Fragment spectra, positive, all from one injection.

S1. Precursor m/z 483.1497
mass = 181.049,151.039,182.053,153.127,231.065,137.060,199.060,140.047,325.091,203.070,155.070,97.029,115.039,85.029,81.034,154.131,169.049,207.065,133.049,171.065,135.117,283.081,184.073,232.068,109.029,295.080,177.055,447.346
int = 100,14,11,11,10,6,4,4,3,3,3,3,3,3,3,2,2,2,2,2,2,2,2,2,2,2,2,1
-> [M+H]+ of C22H26O12; a weak lead is 4-Hydroxy-2-methoxyphenol 1-O-(6-O-syringoyl)glucoside, COc1cc(O)ccc1OC1OC(COC(=O)c2cc(OC)c(O)c(OC)c2)C(O)C(O)C1O or something close to it. Class: Tannins. It comes off at 2.6 min.
Ranked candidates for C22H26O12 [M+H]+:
  COc1cc(OC2OC(COC(=O)c3cc(OC)c(O)c(OC)c3)C(O)C(O)C2O)ccc1O, p=13%
  4-Hydroxy-2-methoxyphenol 1-O-(6-O-syringoyl)glucoside, COc1cc(O)ccc1OC1OC(COC(=O)c2cc(OC)c(O)c(OC)c2)C(O)C(O)C1O, p=7%
  other, p=80%
Annotated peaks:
  137.060 C8H9O2+
  151.039 C8H7O3+
  153.127 C10H17O+
  181.049 C9H9O4+
  199.060 C9H11O5+
  231.065 C13H11O4+

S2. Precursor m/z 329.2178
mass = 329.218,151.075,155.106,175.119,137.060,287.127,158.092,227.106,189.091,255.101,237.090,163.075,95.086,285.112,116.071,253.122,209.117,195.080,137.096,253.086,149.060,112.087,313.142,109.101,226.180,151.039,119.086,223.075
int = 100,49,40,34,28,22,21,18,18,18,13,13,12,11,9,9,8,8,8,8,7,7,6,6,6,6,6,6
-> Likely formula C15H28N4O4 ([M+H]+, ion C15H29N4O4+). Class: Carboxylic acids and derivatives. This scan alone may not settle the call. It comes off at 2.5 min.
Annotated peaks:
  95.086 C7H11+
  109.101 C8H13+
  112.087 C5H10N3+
  116.071 C5H10NO2+
  119.086 C9H11+
  137.060 C8H9O2+
  137.096 C9H13O+
  149.060 C9H9O2+
  151.039 C8H7O3+
  151.075 C9H11O2+
  155.106 C9H15O2+
  158.092 C6H12N3O2+
  163.075 C10H11O2+
  175.119 C6H15N4O2+
  189.091 C12H13O2+
  209.117 C12H17O3+
  226.180 C13H24NO2+
  329.218 C15H29N4O4+ (precursor)

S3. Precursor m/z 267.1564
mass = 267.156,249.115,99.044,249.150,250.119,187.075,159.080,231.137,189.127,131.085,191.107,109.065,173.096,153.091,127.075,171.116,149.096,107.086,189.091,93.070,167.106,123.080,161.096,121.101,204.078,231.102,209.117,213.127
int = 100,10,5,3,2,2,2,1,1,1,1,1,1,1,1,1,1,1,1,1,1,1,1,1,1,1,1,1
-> The ion is C13H24NaO4+. Another ion of the same compound would help confirm this. It comes off at 2.5 min.

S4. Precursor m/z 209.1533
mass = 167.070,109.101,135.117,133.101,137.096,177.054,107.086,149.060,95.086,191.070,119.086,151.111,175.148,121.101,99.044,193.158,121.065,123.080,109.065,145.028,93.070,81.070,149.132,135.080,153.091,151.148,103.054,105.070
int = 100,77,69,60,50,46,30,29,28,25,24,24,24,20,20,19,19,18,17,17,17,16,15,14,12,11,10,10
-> The ion is C13H21O2+. It comes off at 2.7 min.
Annotated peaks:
  81.070 C6H9+
  93.070 C7H9+
  95.086 C7H11+
  99.044 C5H7O2+
  103.054 C8H7+
  105.070 C8H9+
  107.086 C8H11+
  109.065 C7H9O+
  109.101 C8H13+
  119.086 C9H11+ (loss of C4H10O2)
  121.065 C8H9O+ (loss of C5H12O)
  121.101 C9H13+ (loss of C4H8O2)
  133.101 C10H13+ (loss of C3H8O2)
  135.117 C10H15+ (loss of C3H6O2)
  137.096 C9H13O+ (loss of C4H8O)
  149.132 C11H17+ (loss of C2H4O2)
  151.111 C10H15O+ (loss of C3H6O)
  151.148 C11H19+ (loss of C2H2O2)
  153.091 C9H13O2+ (loss of C4H8)

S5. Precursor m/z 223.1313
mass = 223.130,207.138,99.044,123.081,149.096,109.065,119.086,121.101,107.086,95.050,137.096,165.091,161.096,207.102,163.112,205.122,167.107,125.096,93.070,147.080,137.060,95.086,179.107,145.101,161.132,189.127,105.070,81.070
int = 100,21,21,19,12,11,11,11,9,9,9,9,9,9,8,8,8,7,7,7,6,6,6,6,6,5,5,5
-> Low-mass fragments fit 163.112 C11H15O+, 161.132 C12H17+, 149.096 C10H13O+, 145.101 C11H13+, 137.096 C9H13O+, 121.101 C9H13+, 119.086 C9H11+, 109.065 C7H9O+, 107.086 C8H11+, 105.070 C8H9+, 99.044 C5H7O2+, 95.086 C7H11+, 81.070 C6H9+. It comes off at 2.6 min.

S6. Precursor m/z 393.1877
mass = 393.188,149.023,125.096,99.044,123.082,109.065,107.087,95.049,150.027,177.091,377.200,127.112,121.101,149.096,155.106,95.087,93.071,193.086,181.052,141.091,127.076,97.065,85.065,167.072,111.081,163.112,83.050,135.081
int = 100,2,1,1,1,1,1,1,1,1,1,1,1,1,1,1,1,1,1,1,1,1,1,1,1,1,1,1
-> Tentative composition C19H30NaO7+. This scan alone may not settle the call. It comes off at 2.7 min.
Annotated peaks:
  83.050 C5H7O+
  85.065 C5H9O+
  95.049 C6H7O+
  97.065 C6H9O+
  99.044 C5H7O2+
  109.065 C7H9O+
  111.081 C7H11O+
  121.101 C9H13+
  127.076 C7H11O2+
  127.112 C8H15O+
  141.091 C8H13O2+
  149.023 C8H5O3+
  149.096 C10H13O+
  155.106 C9H15O2+
  163.112 C11H15O+
  177.091 C11H13O2+
  193.086 C11H13O3+
  393.188 C19H30NaO7+ (precursor)

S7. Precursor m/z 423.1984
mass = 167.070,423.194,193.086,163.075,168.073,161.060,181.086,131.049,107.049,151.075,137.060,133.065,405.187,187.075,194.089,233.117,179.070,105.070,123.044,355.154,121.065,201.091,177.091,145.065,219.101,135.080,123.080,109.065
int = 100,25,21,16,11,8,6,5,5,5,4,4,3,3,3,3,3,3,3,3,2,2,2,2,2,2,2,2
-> [M+H]+ of C22H30O8; best candidate, uncertain: 5,5'-Dimethoxysecoisolariciresinol, COc1cc(CC(CO)C(CO)Cc2cc(OC)c(O)c(OC)c2)cc(OC)c1O. Class: Dibenzylbutane lignans. It comes off at 2.7 min.
Ranked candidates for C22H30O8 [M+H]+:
  5,5'-Dimethoxysecoisolariciresinol, COc1cc(CC(CO)C(CO)Cc2cc(OC)c(O)c(OC)c2)cc(OC)c1O, p=55%
  COc1cc(CC(O)C(O)CC(O)CCc2cc(OC)c(O)c(OC)c2)ccc1O, p=4%
  other, p=41%
Annotated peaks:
  107.049 C7H7O+
  131.049 C9H7O+
  137.060 C8H9O2+
  151.075 C9H11O2+
  161.060 C10H9O2+
  163.075 C10H11O2+
  167.070 C9H11O3+
  181.086 C10H13O3+
  193.086 C11H13O3+

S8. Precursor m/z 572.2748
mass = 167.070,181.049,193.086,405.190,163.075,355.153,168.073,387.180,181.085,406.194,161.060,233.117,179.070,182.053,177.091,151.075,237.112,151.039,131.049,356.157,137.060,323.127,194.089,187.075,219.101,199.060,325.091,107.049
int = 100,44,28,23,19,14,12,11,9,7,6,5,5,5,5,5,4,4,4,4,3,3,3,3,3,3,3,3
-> Tentative formulas, best first: C33H38N3O6+ (97% of fragment height). It comes off at 2.7 min.

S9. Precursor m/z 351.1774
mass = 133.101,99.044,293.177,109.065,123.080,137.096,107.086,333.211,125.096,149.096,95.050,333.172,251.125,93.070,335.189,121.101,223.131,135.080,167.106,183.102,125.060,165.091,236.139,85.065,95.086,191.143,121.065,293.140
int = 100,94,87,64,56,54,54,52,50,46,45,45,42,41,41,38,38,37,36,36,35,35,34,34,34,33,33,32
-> Low-mass fragments fit 149.096 C10H13O+, 137.096 C9H13O+, 133.101 C10H13+, 125.060 C7H9O2+, 121.101 C9H13+, 121.065 C8H9O+, 109.065 C7H9O+, 107.086 C8H11+, 99.044 C5H7O2+, 95.086 C7H11+, 95.050 C6H7O+, 93.070 C7H9+, 85.065 C5H9O+. It comes off at 2.7 min.

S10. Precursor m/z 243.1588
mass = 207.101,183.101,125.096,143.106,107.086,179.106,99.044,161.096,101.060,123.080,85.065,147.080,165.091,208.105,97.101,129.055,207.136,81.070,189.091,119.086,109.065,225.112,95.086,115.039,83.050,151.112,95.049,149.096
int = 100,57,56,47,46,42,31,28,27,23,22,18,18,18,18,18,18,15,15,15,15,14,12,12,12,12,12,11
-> Likely formula C13H22O4 ([M+H]+, ion C13H23O4+). It comes off at 2.5 min.
Annotated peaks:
  81.070 C6H9+
  83.050 C5H7O+
  85.065 C5H9O+
  95.049 C6H7O+
  95.086 C7H11+
  97.101 C7H13+
  99.044 C5H7O2+
  101.060 C5H9O2+
  107.086 C8H11+
  109.065 C7H9O+
  115.039 C5H7O3+
  119.086 C9H11+
  129.055 C6H9O3+
  143.106 C8H15O2+
  147.080 C10H11O+ (loss of C3H12O3)
  149.096 C10H13O+ (loss of C3H10O3)
  151.112 C10H15O+ (loss of C3H8O3)
  161.096 C11H13O+ (loss of C2H10O3)
  165.091 C10H13O2+ (loss of C3H10O2)
  179.106 C11H15O2+ (loss of C2H8O2)
  183.101 C10H15O3+ (loss of C3H8O)

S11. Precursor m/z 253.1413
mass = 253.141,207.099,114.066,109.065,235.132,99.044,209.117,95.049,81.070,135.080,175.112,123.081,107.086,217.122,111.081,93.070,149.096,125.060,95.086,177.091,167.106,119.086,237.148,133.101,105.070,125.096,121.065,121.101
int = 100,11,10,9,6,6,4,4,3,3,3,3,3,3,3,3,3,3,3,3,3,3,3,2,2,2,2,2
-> Tentative composition C12H22NaO4+. This spectrum alone may not be enough to confirm it. It comes off at 2.7 min.
Annotated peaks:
  81.070 C6H9+
  93.070 C7H9+
  95.049 C6H7O+
  95.086 C7H11+
  99.044 C5H7O2+
  105.070 C8H9+
  107.086 C8H11+
  109.065 C7H9O+
  111.081 C7H11O+
  119.086 C9H11+
  121.065 C8H9O+
  121.101 C9H13+
  125.060 C7H9O2+
  133.101 C10H13+
  149.096 C10H13O+
  167.106 C10H15O2+ (loss of C2H7NaO2)
  175.112 C12H15O+ (loss of H7NaO3)
  207.099 C10H16NaO3+ (loss of C2H6O)
  253.141 C12H22NaO4+ (precursor)

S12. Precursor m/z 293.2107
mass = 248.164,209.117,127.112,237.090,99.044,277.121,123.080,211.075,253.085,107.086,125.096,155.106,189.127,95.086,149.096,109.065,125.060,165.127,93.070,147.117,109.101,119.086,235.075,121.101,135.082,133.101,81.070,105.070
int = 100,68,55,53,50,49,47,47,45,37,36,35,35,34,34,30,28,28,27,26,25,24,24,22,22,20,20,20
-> The ion is C18H29O3+. It comes off at 2.5 min.
Annotated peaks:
  81.070 C6H9+
  93.070 C7H9+
  95.086 C7H11+
  99.044 C5H7O2+
  105.070 C8H9+
  107.086 C8H11+
  109.065 C7H9O+
  109.101 C8H13+
  119.086 C9H11+
  121.101 C9H13+
  125.060 C7H9O2+
  127.112 C8H15O+
  133.101 C10H13+
  147.117 C11H15+
  149.096 C10H13O+
  155.106 C9H15O2+
  165.127 C11H17O+
  189.127 C13H17O+
  209.117 C12H17O3+ (loss of C6H12)

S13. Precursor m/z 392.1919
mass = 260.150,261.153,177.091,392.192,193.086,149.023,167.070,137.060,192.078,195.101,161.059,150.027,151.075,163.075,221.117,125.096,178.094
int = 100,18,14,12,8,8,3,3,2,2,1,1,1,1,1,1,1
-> Reads as magnesium adduct ion (MgC16H33N2O5Cl+). It comes off at 2.6 min.

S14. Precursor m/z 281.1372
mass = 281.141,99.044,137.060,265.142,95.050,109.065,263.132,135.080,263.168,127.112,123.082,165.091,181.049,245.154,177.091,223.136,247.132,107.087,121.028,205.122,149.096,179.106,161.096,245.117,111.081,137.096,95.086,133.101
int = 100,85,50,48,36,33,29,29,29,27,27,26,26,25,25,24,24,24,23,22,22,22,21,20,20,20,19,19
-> Neutral losses: 2 H2O to 245.117, C5H8O4 to 149.096. Low-mass fragments fit 149.096 C10H13O+, 137.096 C9H13O+, 133.101 C10H13+, 127.112 C8H15O+, 111.081 C7H11O+, 109.065 C7H9O+, 99.044 C5H7O2+, 95.086 C7H11+, 95.050 C6H7O+. It comes off at 2.6 min.

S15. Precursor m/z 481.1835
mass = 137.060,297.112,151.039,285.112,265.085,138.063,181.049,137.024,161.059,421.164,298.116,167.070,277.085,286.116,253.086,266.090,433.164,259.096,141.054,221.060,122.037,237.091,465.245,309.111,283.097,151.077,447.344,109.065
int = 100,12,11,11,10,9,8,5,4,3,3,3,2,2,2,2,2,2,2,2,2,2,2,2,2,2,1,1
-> Likely formula C27H28O8 ([M+H]+, ion C27H29O8+). It comes off at 2.7 min.
Annotated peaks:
  137.024 C7H5O3+
  137.060 C8H9O2+
  151.039 C8H7O3+
  181.049 C9H9O4+
  265.085 C17H13O3+
  285.112 C17H17O4+
  297.112 C18H17O4+

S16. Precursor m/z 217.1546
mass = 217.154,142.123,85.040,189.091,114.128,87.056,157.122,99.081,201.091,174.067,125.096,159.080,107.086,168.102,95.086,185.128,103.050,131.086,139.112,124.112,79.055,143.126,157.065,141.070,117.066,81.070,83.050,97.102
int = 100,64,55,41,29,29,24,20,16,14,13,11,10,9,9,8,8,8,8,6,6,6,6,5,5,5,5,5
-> Tentative composition C10H21N2O3+. It comes off at 2.6 min.
Annotated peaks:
  79.055 C6H7+
  81.070 C6H9+
  83.050 C5H7O+
  85.040 C3H5N2O+
  87.056 C3H7N2O+
  95.086 C7H11+
  97.102 C7H13+
  99.081 C6H11O+
  103.050 C3H7N2O2+
  107.086 C8H11+
  114.128 C7H16N+
  117.066 C4H9N2O2+
  124.112 C8H14N+ (loss of C2H7NO3)
  139.112 C9H15O+ (loss of CH6N2O2)
  142.123 C8H16NO+ (loss of C2H5NO2)
  157.122 C9H17O2+ (loss of CH4N2O)
  168.102 C9H14NO2+ (loss of CH7NO)
  185.128 C9H17N2O2+ (loss of CH4O)
  217.154 C10H21N2O3+ (precursor)

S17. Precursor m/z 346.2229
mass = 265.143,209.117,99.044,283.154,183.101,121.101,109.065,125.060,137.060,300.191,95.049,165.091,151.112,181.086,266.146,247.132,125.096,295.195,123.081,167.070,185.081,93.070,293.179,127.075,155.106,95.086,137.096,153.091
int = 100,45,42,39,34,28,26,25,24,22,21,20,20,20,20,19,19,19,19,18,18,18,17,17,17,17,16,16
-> Tentative composition C17H32NO6+. This scan alone may not settle the call. It comes off at 2.5 min.
Annotated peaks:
  93.070 C7H9+
  95.049 C6H7O+
  95.086 C7H11+
  99.044 C5H7O2+
  109.065 C7H9O+
  121.101 C9H13+
  125.060 C7H9O2+
  127.075 C7H11O2+
  137.060 C8H9O2+
  137.096 C9H13O+
  151.112 C10H15O+
  153.091 C9H13O2+
  155.106 C9H15O2+
  165.091 C10H13O2+
  167.070 C9H11O3+
  181.086 C10H13O3+
  183.101 C10H15O3+
  185.081 C9H13O4+
  247.132 C15H19O3+ (loss of C2H13NO3)
  265.143 C15H21O4+ (loss of C2H11NO2)
  283.154 C15H23O5+ (loss of C2H9NO)

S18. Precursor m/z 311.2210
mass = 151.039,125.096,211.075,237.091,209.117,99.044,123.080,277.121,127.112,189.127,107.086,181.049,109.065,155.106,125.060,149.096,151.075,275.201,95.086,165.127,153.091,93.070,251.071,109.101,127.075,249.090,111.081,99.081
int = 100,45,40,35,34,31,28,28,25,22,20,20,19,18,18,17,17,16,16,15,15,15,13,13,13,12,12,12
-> Likely formula C18H30O4 ([M+H]+, ion C18H31O4+). It comes off at 2.5 min.
Annotated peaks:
  93.070 C7H9+
  95.086 C7H11+
  99.044 C5H7O2+
  99.081 C6H11O+
  107.086 C8H11+
  109.065 C7H9O+
  109.101 C8H13+
  111.081 C7H11O+
  125.060 C7H9O2+
  127.075 C7H11O2+
  127.112 C8H15O+
  149.096 C10H13O+
  151.039 C8H7O3+
  151.075 C9H11O2+
  153.091 C9H13O2+
  155.106 C9H15O2+
  165.127 C11H17O+
  209.117 C12H17O3+
  275.201 C18H27O2+ (loss of 2 H2O)

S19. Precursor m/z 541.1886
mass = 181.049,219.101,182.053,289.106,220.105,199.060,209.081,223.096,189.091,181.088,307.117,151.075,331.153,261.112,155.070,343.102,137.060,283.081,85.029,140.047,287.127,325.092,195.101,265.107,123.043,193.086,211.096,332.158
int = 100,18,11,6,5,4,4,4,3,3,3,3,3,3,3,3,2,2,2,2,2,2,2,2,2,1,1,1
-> Likely formula C23H34O13 ([M+Na]+, ion C23H34NaO13+). This scan alone may not settle the call. It comes off at 2.5 min.
Annotated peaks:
  181.049 C9H9O4+
  219.101 C13H15O3+
  289.106 C16H17O5+

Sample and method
Listed for the study as a whole: Homo sapiens, environmental samples
MS platform: Orbitrap (Q-Exactive)
Study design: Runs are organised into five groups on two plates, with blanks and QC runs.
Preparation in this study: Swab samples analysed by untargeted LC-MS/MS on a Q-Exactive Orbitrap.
Sample metadata: material: swab
MassIVE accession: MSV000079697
